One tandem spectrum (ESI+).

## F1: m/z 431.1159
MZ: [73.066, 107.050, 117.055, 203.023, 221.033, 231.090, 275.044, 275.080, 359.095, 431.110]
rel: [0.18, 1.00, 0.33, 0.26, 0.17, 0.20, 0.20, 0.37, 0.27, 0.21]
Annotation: Low-mass fragments fit 117.055 C5H9O3+, 73.066 C4H9O+. No formula scored well. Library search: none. Retention 2.6 min.

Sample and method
Organism or sample type: Fusarium fujikuroi
Instrument: Q Exactive
Sample: medium: high-nitrogen ICI medium (60 mM NH4NO3); treatment: conditioned medium of R. solanacearum ΔrmyA mutant (no ralsolamycin); material: culture extract
Title: Fusarium
